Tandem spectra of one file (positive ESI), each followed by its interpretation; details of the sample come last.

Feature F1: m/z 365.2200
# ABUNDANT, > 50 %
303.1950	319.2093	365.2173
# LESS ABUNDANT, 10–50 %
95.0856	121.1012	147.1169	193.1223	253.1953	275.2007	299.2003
By mass alone: 147.1169 C11H15+, 121.1012 C9H13+, 95.0856 C7H11+. No formula scored well. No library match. Retention 4.4 min.

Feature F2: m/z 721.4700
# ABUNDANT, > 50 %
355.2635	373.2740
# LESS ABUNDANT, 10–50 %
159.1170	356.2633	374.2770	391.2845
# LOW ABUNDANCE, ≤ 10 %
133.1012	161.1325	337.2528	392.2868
By mass alone: 161.1325 C12H17+, 159.1170 C12H15+, 133.1012 C10H13+. No formula scored well. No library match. Retention 4.5 min.

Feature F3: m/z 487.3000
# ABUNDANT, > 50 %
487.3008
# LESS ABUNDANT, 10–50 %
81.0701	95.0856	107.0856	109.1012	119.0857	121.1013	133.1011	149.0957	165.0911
C27H44NaO6+; most likely C27H44O6 as [M+Na]+. No structure assigned. A better scan would help confirm this. Retention 4.4 min.

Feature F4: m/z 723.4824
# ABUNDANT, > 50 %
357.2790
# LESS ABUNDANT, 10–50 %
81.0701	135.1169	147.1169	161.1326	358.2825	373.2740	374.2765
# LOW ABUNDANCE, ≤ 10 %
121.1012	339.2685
By mass alone: 161.1326 C12H17+, 147.1169 C11H15+, 135.1169 C10H15+, 121.1012 C9H13+, 81.0701 C6H9+. No formula scored well. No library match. Retention 4.5 min.

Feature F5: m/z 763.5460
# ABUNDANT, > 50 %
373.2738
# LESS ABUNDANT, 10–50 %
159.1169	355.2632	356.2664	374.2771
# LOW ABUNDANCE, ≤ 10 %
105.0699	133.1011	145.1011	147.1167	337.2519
By mass alone: 159.1169 C12H15+, 133.1011 C10H13+, 105.0699 C8H9+. No formula scored well. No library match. Retention 4.6 min.

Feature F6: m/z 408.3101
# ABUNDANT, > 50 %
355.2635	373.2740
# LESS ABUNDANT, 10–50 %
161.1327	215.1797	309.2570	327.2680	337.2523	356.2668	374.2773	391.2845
Mass differences fit NH3 to 391.2845, H2O + NH3 to 373.2740. Tentatively 12-Ketolithocholic acid, CC(CCC(=O)O)C1CCC2C3CCC4CC(O)CCC4(C)C3CC(=O)C12C (C24H38O4, [M+NH4]+). Class: Steroids and steroid derivatives. Retention 4.5 min.
Chance of each structure for C24H38O4 [M+NH4]+: 12-Ketolithocholic acid, CC(CCC(=O)O)C1CCC2C3CCC4CC(O)CCC4(C)C3CC(=O)C12C: 57%; 7beta-Hydroxy-12-oxo-5beta-cholan-24-oic Acid, CC(CCC(=O)O)C1CCC2C3C(O)CC4CCCCC4(C)C3CC(=O)C12C: 7%; 3a,7k-chenodeoxy-cholic-acid, CC(CCC(=O)O)C1CCC2C3C(=O)CC4CC(O)CCC4(C)C3CCC12C: 6%; none of these: 30%

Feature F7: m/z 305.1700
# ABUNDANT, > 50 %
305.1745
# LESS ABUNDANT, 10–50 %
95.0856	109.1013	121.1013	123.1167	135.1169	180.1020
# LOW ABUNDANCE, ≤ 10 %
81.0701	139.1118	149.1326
By mass alone: 149.1326 C11H17+, 135.1169 C10H15+, 123.1167 C9H15+, 121.1013 C9H13+, 109.1013 C8H13+, 95.0856 C7H11+, 81.0701 C6H9+. Formula candidates: C13H25N2O6+ (80% of fragment height). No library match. Retention 4.4 min.

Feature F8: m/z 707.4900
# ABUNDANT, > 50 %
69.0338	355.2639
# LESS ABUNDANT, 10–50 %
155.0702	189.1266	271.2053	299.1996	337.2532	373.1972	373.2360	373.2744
Formula candidates: C37H71O12+ (97% of fragment height). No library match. Retention 4.6 min.

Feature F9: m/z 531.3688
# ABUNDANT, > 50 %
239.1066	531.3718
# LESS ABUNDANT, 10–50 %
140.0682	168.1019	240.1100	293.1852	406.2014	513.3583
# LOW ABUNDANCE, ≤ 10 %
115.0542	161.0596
Mass differences fit H2O to 513.3583. By mass alone: 115.0542 C9H7+. No formula scored well. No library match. Retention 4.7 min.

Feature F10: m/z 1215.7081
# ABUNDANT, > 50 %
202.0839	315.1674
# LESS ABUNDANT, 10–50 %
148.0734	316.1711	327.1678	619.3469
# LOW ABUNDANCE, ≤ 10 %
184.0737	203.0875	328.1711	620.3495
Tentative composition C66H96N8NaO12+. Class: Tetrapyrroles and derivatives. Retention 4.5 min.
Chance of each structure for C33H48N4O6 [2M+Na]+: Stercobilinogen, CCC1C(=O)NC(Cc2[nH]c(Cc3[nH]c(CC4NC(=O)C(C)C4CC)c(C)c3CCC(=O)O)c(CCC(=O)O)c2C)C1C: 30%; none of these: 70%

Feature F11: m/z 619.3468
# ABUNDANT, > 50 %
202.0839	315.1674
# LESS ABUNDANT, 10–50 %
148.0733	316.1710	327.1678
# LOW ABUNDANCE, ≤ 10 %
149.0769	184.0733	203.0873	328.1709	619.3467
[M+Na]+ of C33H48N4O6, probably Stercobilinogen, CCC1C(=O)NC(Cc2[nH]c(Cc3[nH]c(CC4NC(=O)C(C)C4CC)c(C)c3CCC(=O)O)c(CCC(=O)O)c2C)C1C. Retention 4.5 min.
Chance of each structure for C33H48N4O6 [M+Na]+: Stercobilinogen, CCC1C(=O)NC(Cc2[nH]c(Cc3[nH]c(CC4NC(=O)C(C)C4CC)c(C)c3CCC(=O)O)c(CCC(=O)O)c2C)C1C: 77%; none of these: 23%

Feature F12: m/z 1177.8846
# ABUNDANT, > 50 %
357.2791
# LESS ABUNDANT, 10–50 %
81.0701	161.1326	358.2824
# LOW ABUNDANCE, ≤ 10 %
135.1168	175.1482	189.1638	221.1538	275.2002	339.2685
By mass alone: 161.1326 C12H17+, 135.1168 C10H15+, 81.0701 C6H9+. No formula scored well. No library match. Retention 4.4 min.

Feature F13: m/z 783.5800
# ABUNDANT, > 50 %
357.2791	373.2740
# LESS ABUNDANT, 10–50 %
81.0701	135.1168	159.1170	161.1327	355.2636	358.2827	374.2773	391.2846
Tentative composition C48H79O8+. Retention 4.5 min.
Chance of each structure for C48H78O8 [M+H]+: CC(CCC(=O)OC1CCC2(C)C(C1)CC(O)C1C2CC(O)C2(C)C(C(C)CCC(=O)O)CCC12)C1CCC2C3CCC4CC(O)CCC4(C)C3CC(O)C12C: 29%; CC(CCC(=O)O)C1CCC2C3C(O)CC4CC(OC(=O)CCC(C)C5CCC6C7C(O)CC8CC(O)CCC8(C)C7CC(O)C56C)CCC4(C)C3CCC12C: 14%; CC(CCC(=O)OC1CCC2(C)C(C1)CC(O)C1C2CC(O)C2(C)C(C(C)CCC(=O)O)CCC12)C1CCC2C3C(O)CC4CC(O)CCC4(C)C3CCC12C: 4%; none of these: 53%

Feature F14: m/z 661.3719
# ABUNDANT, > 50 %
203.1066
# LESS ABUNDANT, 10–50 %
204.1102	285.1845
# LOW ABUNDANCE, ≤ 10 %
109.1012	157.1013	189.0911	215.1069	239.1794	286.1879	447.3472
Tentative composition C40H53O8+. Retention 4.5 min.
Chance of each structure for C20H26O4 [2M+H]+: CC(C(=O)O)c1ccc2c(c1)CCC1C(C)(C(=O)O)CCCC21C: 26%; none of these: 74%

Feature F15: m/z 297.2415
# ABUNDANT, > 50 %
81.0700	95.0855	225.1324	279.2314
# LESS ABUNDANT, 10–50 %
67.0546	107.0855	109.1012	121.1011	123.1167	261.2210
Mass differences fit H2O to 279.2314, 2 H2O to 261.2210. Composition C18H33O3+; not identified further. A better scan would help confirm this. Retention 4.7 min.

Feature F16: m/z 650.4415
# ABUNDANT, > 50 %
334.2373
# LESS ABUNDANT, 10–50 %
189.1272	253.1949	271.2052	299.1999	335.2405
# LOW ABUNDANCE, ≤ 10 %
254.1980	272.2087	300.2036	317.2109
Tentative composition C40H60NO6+. Another ion of the same compound would help confirm this. Retention 4.6 min.

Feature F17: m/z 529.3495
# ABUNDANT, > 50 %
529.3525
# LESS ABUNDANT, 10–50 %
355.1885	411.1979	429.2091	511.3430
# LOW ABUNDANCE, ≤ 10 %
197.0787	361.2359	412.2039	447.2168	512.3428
C30H50NaO6+; most likely C30H50O6 as [M+Na]+. No structure assigned. Retention 4.4 min.

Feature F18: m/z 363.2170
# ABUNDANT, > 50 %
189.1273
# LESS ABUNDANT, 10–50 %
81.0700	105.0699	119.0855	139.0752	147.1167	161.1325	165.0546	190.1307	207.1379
C21H31O5+; most likely C21H30O5 as [M+H]+. No structure assigned. A better scan would help confirm this. Retention 4.6 min.

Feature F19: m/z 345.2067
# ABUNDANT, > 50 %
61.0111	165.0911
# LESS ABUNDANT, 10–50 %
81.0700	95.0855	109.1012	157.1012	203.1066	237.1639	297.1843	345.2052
Tentative composition C21H29O4+. Retention 4.7 min.

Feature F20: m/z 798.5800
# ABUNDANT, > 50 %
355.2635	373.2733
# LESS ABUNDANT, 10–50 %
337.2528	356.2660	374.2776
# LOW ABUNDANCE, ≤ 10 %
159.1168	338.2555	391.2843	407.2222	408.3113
[2M+NH4]+ of C24H38O4; a weak lead is 7alpha-hydroxy-3-oxo-5beta-cholan-24-oate, CC(CCC(=O)O)C1CCC2C3C(O)CC4CC(=O)CCC4(C)C3CCC12C or something close to it. Another ion of the same compound would help confirm this. Retention 4.6 min.

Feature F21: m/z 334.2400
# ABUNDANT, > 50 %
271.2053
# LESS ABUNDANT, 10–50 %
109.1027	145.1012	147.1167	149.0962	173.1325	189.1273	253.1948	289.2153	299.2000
C20H32NO3+; most likely C20H28O3 as [M+NH4]+. No structure assigned. Retention 4.6 min.
Chance of each structure for C20H28O3 [M+NH4]+: CC(C)(O)c1ccc2c(c1)CCC1C(C)(C(=O)O)CCCC21C: 11%; Majusanic acid E, CC(CO)c1ccc2c(c1)CCC1C(C)(C(=O)O)CCCC21C: 5%; none of these: 84%

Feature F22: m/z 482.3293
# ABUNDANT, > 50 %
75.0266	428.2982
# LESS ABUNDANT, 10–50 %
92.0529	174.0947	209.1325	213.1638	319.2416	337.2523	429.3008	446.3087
Mass differences fit 2 H2O to 446.3087, 3 H2O to 428.2982. [M+H]+ of C27H47NO4S, probably CSCCNC(=O)CCC(C)C1CCC2C3C(O)CC4CC(O)CCC4(C)C3CC(O)C12C. Retention 4.4 min.
Chance of each structure for C27H47NO4S [M+H]+: CSCCNC(=O)CCC(C)C1CCC2C3C(O)CC4CC(O)CCC4(C)C3CC(O)C12C: 71%; CSCCNC(=O)CCC(C)C1CCC2C3C(O)C(O)C4CC(O)CCC4(C)C3CCC12C: 8%; CSCCNC1CCC2(C)C(C1)CC(O)C1C2CC(O)C2(C)C(C(C)CCC(=O)O)CCC12: 3%; none of these: 18%

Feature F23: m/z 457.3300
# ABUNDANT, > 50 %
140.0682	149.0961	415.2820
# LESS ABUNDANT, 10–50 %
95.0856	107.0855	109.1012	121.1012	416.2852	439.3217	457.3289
Mass differences fit H2O to 439.3217, C3H6 to 415.2820. Tentative composition C29H45O4+. Retention 4.7 min.
Chance of each structure: CC(C)=CCCC1=C2C(CC3(C)C2CC(O)C2C4(C)CCC(O)C(C)C4CCC23C)OC1=O as [M+H]+: 10%; 16-Desacetylfusidic acid, CC(C)=CCCC(C(=O)O)=C1C(O)CC2(C)C1CC(O)C1C3(C)CCC(O)C(C)C3CCC12C as [M+H-H2O]+: 4%; none of these: 86%

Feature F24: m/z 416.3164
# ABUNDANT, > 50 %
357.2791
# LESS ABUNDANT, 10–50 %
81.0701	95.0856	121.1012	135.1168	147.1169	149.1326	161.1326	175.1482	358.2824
Tentative composition C26H42NO3+. Class: Steroids and steroid derivatives. A better scan would help confirm this. Retention 4.4 min.

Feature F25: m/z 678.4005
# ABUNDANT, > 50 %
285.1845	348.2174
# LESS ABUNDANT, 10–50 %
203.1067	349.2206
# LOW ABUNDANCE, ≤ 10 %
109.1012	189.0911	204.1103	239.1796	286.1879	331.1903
Tentative composition C40H56NO8+. Another ion of the same compound would help confirm this. Retention 4.5 min.

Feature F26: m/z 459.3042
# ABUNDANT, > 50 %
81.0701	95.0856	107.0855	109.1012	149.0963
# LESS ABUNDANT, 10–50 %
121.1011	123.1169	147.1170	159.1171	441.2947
Mass differences fit H2O to 441.2947. Tentative composition C26H44NaO5+. Another ion of the same compound would help confirm this. Retention 4.4 min.

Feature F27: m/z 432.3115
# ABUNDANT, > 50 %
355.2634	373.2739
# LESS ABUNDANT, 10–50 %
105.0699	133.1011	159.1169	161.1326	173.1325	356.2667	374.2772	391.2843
Tentative composition C26H42NO4+. Another ion of the same compound would help confirm this. Retention 4.5 min.

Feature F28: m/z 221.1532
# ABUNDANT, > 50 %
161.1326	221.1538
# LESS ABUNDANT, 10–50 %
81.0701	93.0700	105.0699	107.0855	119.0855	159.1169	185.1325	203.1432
Mass differences fit H2O to 203.1432, 2 H2O to 185.1325, C2H4O2 to 161.1326. C14H21O2+; most likely C14H20O2 as [M+H]+. No structure assigned. Retention 4.4 min.

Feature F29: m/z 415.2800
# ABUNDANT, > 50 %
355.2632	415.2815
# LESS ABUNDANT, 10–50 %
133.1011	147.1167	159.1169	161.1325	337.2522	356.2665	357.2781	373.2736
Likely ChenoDeoxyCholic acid, CC(CCC(=O)O)C1CCC2C3C(O)CC4CC(O)CCC4(C)C3CCC12C or a close isomer (C24H40O4, [M+Na]+). Class: Steroids and steroid derivatives. Retention 4.6 min.

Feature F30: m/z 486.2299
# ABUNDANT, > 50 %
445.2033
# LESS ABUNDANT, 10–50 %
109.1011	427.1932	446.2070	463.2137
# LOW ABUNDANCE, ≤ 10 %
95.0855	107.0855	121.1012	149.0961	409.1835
By mass alone: 121.1012 C9H13+, 109.1011 C8H13+, 107.0855 C8H11+, 95.0855 C7H11+. No formula scored well. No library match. Retention 4.6 min.

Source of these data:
Species: Rattus norvegicus
MS platform: Q Exactive
This injection: material: feces
Study: ONR RatStudy
